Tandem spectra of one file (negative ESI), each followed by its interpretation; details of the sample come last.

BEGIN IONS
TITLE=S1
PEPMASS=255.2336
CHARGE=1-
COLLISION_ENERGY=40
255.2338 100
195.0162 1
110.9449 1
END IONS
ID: Tentative composition C16H31O2-. This scan alone may not settle the call. RT = 3.1 min

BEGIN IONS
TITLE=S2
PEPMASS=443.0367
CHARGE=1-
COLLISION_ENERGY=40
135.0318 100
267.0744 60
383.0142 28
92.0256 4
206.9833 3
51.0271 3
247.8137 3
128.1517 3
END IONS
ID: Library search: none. Ranked ion formulas (unconfirmed): C17H17Cl2N4O4S-, score 0.12. RT = 3.2 min

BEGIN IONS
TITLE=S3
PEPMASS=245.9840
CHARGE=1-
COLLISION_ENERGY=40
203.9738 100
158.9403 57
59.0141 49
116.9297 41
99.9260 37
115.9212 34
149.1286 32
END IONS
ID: Reads as inorganic or metal-containing ion. Confidence 0.80. RT = 3.1 min

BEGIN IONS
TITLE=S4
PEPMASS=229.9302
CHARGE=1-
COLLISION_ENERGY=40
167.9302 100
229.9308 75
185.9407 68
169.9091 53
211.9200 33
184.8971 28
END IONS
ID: Reads as inorganic or metal-containing ion. Confidence 0.80. RT = 3.1 min

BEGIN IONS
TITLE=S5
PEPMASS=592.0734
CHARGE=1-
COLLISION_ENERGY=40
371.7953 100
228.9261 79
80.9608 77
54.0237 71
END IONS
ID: Reads as inorganic or metal-containing ion. Confidence 0.65. RT = 3.0 min

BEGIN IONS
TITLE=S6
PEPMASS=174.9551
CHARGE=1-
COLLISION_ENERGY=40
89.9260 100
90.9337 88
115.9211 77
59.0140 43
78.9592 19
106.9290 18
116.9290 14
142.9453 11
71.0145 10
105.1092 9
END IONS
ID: Reads as inorganic or metal-containing ion. Confidence 0.80. RT = 3.2 min

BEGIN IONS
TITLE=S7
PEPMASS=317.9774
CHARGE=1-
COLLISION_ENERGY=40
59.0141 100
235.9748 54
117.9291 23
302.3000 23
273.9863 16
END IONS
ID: Reads as salt cluster ion (C6H11NO8PNaK-). Confidence 0.83. RT = 3.0 min

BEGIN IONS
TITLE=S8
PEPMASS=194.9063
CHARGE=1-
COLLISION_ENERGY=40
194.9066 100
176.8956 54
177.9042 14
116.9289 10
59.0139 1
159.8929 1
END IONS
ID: Reads as inorganic or metal-containing ion. Confidence 0.80. RT = 3.2 min

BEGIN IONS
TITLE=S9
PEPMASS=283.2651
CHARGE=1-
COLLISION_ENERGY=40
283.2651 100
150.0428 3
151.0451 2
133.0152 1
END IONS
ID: Composition C18H35O2-; not identified further. RT = 3.3 min

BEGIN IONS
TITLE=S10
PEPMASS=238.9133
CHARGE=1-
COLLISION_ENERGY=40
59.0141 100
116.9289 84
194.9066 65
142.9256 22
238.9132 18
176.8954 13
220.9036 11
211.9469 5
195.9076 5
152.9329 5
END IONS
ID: Reads as inorganic or metal-containing ion. Confidence 0.80. The spectrum may be mixed. RT = 3.3 min

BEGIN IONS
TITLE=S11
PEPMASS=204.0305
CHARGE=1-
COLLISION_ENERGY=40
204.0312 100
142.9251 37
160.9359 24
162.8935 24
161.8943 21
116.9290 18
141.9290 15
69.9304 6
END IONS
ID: Reads as inorganic or metal-containing ion. Confidence 0.80. RT = 3.0 min

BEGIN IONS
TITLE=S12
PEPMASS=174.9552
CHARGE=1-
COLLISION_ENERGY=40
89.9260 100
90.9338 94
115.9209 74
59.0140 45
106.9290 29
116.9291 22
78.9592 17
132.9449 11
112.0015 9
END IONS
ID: Reads as inorganic or metal-containing ion. Confidence 0.80. RT = 3.1 min

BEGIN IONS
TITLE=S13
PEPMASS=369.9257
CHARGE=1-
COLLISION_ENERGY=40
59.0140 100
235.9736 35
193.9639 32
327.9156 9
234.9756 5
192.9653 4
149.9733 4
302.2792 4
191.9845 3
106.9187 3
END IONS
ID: Reads as inorganic or metal-containing ion. Confidence 0.80. RT = 3.0 min

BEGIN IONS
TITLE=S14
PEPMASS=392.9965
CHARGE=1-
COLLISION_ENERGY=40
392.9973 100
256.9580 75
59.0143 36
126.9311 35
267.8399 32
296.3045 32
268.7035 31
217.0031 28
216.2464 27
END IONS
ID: Reads as inorganic or metal-containing ion. This scan alone may not settle the call. Confidence 0.78. RT = 3.0 min

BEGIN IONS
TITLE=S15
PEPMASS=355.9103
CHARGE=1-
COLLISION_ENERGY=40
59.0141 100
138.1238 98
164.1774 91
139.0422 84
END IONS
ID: Reads as inorganic or metal-containing ion. This scan alone may not settle the call. Confidence 0.78. RT = 3.1 min

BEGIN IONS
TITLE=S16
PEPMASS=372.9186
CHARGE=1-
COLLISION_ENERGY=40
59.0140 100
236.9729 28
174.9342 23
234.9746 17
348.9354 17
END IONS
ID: Reads as inorganic or metal-containing ion. Confidence 0.65. RT = 3.1 min

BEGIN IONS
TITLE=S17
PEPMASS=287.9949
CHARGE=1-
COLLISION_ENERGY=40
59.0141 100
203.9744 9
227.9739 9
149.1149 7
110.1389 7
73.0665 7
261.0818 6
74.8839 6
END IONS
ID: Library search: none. No confident formula. RT = 3.0 min

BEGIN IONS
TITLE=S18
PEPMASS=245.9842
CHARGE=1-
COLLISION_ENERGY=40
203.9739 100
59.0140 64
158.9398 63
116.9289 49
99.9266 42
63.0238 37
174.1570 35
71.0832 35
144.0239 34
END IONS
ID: Reads as inorganic or metal-containing ion. Confidence 0.80. RT = 3.0 min

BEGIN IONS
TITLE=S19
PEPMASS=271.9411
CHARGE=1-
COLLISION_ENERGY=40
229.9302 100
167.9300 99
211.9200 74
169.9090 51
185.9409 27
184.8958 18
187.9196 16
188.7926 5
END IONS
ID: Reads as inorganic or metal-containing ion. Confidence 0.80. RT = 3.3 min

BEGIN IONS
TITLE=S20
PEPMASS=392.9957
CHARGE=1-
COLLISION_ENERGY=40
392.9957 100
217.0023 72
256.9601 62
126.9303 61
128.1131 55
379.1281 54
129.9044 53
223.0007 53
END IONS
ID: Reads as inorganic or metal-containing ion. This scan alone may not settle the call. Confidence 0.78. RT = 3.0 min

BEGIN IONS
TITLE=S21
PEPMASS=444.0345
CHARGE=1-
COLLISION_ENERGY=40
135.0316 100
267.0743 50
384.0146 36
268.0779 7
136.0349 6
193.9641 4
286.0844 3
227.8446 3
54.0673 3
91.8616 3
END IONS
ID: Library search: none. No confident formula. Mass differences fit C2H4O2 to 384.0146. RT = 3.2 min

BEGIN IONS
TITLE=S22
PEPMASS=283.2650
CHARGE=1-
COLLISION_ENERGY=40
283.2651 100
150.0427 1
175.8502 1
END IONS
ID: Composition C18H35O2-; not identified further. This scan alone may not settle the call. RT = 3.1 min

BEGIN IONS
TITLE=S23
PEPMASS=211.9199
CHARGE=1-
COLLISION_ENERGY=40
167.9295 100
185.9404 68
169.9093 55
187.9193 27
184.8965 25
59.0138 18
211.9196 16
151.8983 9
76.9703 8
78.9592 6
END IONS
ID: Reads as inorganic or metal-containing ion. Confidence 0.80. RT = 3.1 min

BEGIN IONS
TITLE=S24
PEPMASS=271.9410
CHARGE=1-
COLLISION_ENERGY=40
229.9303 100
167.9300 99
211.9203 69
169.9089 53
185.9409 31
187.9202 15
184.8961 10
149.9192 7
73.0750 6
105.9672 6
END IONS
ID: Reads as inorganic or metal-containing ion. Confidence 0.80. RT = 3.1 min

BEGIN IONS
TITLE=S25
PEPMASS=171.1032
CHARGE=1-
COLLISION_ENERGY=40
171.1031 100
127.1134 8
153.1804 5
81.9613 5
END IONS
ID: Composition C9H15O3-; not identified further. RT = 3.1 min

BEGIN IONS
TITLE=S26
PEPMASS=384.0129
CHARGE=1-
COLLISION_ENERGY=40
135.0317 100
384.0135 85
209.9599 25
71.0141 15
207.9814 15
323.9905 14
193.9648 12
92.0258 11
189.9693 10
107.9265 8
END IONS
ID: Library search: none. No confident formula. Mass differences fit C6H8O6 to 207.9814. RT = 3.0 min

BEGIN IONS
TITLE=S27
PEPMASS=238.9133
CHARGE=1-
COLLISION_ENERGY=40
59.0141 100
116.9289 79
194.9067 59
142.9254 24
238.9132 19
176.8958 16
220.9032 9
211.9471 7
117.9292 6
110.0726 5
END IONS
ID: Reads as inorganic or metal-containing ion. Confidence 0.80. The spectrum may be mixed. RT = 3.0 min

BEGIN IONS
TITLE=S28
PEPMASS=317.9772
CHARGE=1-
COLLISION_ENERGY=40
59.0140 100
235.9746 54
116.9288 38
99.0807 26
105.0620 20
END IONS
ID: Reads as salt cluster ion (C6H11NO8PNaK-). This scan alone may not settle the call. Confidence 0.80. RT = 3.1 min

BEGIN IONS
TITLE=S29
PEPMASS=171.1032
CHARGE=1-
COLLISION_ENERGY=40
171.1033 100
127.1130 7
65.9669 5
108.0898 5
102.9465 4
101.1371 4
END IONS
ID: Tentative composition C9H15O3-. RT = 3.2 min

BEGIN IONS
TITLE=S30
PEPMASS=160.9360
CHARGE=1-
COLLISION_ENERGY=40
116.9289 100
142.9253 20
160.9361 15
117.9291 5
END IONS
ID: Reads as inorganic or metal-containing ion. Confidence 0.80. RT = 3.2 min

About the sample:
Source: Mus musculus
MS platform: Thermo Q Exactive HF hybrid Orbitrap
This injection: material: anterior cingulate cortex; genotype: Shank3b knockout; chromatography: Reversed phase; Thermo Hypersil GOLD aQ (100 x 2.1mm,1.9um); sample source: Anterior Cingulate Cortex; treatment: KO
Title: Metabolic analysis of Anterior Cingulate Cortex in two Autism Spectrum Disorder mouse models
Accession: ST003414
